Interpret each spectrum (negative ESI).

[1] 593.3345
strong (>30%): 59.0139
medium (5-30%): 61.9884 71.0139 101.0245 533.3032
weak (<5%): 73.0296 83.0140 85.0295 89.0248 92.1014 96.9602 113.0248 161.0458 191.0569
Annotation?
Formula candidates: C33H45N4O6-, score 0.37. By mass alone: 101.0245 C4H5O3-, 71.0139 C3H3O2-, 59.0139 C2H3O2-. Collision energy 27.5.

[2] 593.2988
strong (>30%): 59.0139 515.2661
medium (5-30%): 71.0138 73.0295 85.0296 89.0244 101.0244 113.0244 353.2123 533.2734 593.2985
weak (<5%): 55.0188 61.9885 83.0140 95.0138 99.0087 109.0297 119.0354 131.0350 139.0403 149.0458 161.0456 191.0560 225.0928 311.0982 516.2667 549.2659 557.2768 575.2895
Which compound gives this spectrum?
Formula candidates: C32H41N4O7-, score 0.21. By mass alone: 113.0244 C5H5O3-, 101.0244 C4H5O3-, 89.0244 C3H5O3-, 85.0296 C4H5O2-, 73.0295 C3H5O2-, 71.0138 C3H3O2-, 59.0139 C2H3O2-. Collision energy 27.5.

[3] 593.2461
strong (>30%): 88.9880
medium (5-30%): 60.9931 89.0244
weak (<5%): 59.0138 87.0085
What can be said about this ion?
Formula candidates: C26H41O15-, score 0.61; C27H37N4O11-, score 0.09; C27H45O10S2-, score 0.08. Under C26H41O15-: peaks explained: 89.0244 C3H5O3-, 88.9880 C2HO4-, 60.9931 CHO3-. Collision energy 27.5.

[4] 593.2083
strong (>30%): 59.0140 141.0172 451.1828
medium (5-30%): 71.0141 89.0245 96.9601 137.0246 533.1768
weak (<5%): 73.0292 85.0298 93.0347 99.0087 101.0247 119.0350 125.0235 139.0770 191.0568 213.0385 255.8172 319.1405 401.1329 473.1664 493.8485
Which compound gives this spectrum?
Tentative composition C25H37O16-. Collision energy 27.5.
Fragment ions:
59.0140 = C2H3O2-
71.0141 = C3H3O2-
89.0245 = C3H5O3-
137.0246 = C7H5O3-
451.1828 = C19H31O12- (loss of C6H6O4)

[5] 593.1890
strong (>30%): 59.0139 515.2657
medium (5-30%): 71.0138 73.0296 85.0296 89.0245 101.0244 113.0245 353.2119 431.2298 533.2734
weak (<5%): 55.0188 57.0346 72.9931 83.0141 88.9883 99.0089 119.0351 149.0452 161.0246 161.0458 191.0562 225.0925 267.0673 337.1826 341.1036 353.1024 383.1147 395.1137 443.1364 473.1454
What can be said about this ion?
By mass alone: 113.0245 C5H5O3-, 101.0244 C4H5O3-, 89.0245 C3H5O3-, 85.0296 C4H5O2-, 73.0296 C3H5O2-, 71.0138 C3H3O2-, 59.0139 C2H3O2-. Collision energy 27.5.

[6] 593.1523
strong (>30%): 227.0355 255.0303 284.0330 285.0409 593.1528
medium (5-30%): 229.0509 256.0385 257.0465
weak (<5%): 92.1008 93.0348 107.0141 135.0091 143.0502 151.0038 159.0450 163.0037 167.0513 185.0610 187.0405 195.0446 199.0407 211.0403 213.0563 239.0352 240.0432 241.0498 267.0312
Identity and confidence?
[M-H]- of C27H30O15; a weak lead is kaempferol-3-O-rutinoside, CC1OC(OCC2OC(Oc3c(-c4ccc(O)cc4)oc4cc(O)cc(O)c4c3=O)C(O)C(O)C2O)C(O)C(O)C1O or something close to it. Likely class: Flavonoids. Collision energy 27.5.
Structure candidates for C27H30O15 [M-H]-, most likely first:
kaempferol-3-O-rutinoside, CC1OC(OCC2OC(Oc3c(-c4ccc(O)cc4)oc4cc(O)cc(O)c4c3=O)C(O)C(O)C2O)C(O)C(O)C1O (67%)
Kaempferol-3-O-glucoside-3''-rhamnoside, CC1OC(OC2C(O)C(CO)OC(Oc3c(-c4ccc(O)cc4)oc4cc(O)cc(O)c4c3=O)C2O)C(O)C(O)C1O (3%)
Kaempferol-7-O-neohesperidoside, CC1OC(OC2C(Oc3c(-c4ccc(O)cc4)oc4cc(O)cc(O)c4c3=O)OC(CO)C(O)C2O)C(O)C(O)C1O (3%)
other (27%)
Fragment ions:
211.0403 = C13H7O3-
227.0355 = C13H7O4-
229.0509 = C13H9O4-
257.0465 = C14H9O5-
284.0330 = C15H8O6-•
285.0409 = C15H9O6-
593.1528 = C27H29O15- (precursor)

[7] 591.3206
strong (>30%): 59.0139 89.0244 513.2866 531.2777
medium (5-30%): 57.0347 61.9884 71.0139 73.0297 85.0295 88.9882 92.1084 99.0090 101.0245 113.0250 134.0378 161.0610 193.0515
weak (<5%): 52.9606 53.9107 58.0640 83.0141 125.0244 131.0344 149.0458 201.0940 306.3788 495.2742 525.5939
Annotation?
By mass alone: 113.0250 C5H5O3-, 101.0245 C4H5O3-, 99.0090 C4H3O3-, 89.0244 C3H5O3-, 85.0295 C4H5O2-, 73.0297 C3H5O2-, 71.0139 C3H3O2-, 59.0139 C2H3O2-, 57.0347 C3H5O-. Collision energy 27.5.

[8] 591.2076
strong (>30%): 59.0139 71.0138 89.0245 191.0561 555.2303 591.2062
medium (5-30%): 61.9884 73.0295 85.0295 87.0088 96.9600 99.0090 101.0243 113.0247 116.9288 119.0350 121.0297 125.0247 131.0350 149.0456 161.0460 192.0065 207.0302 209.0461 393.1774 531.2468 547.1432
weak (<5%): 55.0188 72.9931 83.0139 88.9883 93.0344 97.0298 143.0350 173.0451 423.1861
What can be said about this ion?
Mass differences fit HCl to 555.2303. By mass alone: 161.0460 C6H9O5-, 149.0456 C5H9O5-, 131.0350 C5H7O4-, 125.0247 C6H5O3-, 119.0350 C4H7O4-, 113.0247 C5H5O3-, 101.0243 C4H5O3-, 99.0090 C4H3O3-, 89.0245 C3H5O3-, 87.0088 C3H3O3-, 85.0295 C4H5O2-, 73.0295 C3H5O2-, 71.0138 C3H3O2-, 59.0139 C2H3O2-. Collision energy 27.5.

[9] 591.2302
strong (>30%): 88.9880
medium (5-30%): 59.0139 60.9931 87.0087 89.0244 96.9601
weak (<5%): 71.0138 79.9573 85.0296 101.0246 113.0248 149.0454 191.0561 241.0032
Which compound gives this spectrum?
Formula candidates: C27H43O10S2-, score 0.77. Under C27H43O10S2-: main product ions: 96.9601 HO4S-, 89.0244 C3H5O3-, 88.9880 C2HO4-, 87.0087 C3H3O3-, 60.9931 CHO3-, 59.0139 C2H3O2-. Collision energy 27.5.

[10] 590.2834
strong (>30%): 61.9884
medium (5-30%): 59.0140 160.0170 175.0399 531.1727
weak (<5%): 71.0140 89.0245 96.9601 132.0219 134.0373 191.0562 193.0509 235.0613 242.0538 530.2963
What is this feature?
Formula candidates: C27H44NO13-, score 0.26. By mass alone: 59.0140 C2H3O2-. Collision energy 27.5.

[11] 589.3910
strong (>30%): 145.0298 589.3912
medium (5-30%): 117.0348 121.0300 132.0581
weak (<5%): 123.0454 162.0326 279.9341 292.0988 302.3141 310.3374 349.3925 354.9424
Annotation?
Formula candidates: C38H53O5-, score 0.23. Collision energy 27.5.

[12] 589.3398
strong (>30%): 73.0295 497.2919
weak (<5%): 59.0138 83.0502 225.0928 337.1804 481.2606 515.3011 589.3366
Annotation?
Formula candidates: C33H49O9-, score 0.32. By mass alone: 73.0295 C3H5O2-. Collision energy 27.5.

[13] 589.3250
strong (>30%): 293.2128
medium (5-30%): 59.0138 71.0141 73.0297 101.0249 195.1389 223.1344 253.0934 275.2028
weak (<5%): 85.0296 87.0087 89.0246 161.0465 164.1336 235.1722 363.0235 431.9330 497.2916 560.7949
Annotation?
A weak lead: MGMG 19:3;O, C28H48O10, [M+HCOO]-. Collision energy 27.5.
Fragment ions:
59.0138 = C2H3O2-
71.0141 = C3H3O2-
73.0297 = C3H5O2-
89.0246 = C3H5O3-
101.0249 = C4H5O3-
195.1389 = C12H19O2-
223.1344 = C13H19O3-
253.0934 = C9H17O8-
275.2028 = C18H27O2-
293.2128 = C18H29O3-

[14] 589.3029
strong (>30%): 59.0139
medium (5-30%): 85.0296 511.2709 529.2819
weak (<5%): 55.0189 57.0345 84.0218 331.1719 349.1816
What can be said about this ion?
Formula candidates: C32H45O10-, score 0.43; C33H41N4O6-, score 0.11. Mass differences fit C2H4O2 to 529.2819. By mass alone: 85.0296 C4H5O2-, 59.0139 C2H3O2-. Collision energy 27.5.

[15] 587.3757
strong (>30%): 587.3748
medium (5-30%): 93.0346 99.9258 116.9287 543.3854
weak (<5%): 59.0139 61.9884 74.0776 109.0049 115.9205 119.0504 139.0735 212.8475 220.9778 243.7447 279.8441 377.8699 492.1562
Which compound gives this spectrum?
Mass differences fit CO2 to 543.3854. By mass alone: 93.0346 C6H5O-, 59.0139 C2H3O2-. Collision energy 27.5.

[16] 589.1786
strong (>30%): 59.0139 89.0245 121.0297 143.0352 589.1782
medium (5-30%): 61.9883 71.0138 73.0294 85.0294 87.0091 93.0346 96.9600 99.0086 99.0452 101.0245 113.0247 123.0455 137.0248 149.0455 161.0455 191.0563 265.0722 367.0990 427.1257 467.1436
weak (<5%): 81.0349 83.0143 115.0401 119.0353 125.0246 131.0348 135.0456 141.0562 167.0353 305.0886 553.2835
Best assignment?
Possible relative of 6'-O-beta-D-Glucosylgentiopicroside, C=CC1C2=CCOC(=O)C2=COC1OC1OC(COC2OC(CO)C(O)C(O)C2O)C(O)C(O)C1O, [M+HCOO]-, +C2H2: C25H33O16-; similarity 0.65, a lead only. Formula candidates: C26H29N4O12-, score 0.35. Mass differences fit C6H10O5 to 427.1257. By mass alone: 161.0455 C6H9O5-, 149.0455 C5H9O5-, 143.0352 C6H7O4-, 123.0455 C7H7O2-, 113.0247 C5H5O3-, 101.0245 C4H5O3-, 99.0452 C5H7O2-, 99.0086 C4H3O3-, 93.0346 C6H5O-, 89.0245 C3H5O3-, 87.0091 C3H3O3-, 85.0294 C4H5O2-, 73.0294 C3H5O2-, 71.0138 C3H3O2-, 59.0139 C2H3O2-. Collision energy 27.5.

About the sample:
Species named by the depositors: Crataegus pinnatifida
MS platform: Q Exactive
Title: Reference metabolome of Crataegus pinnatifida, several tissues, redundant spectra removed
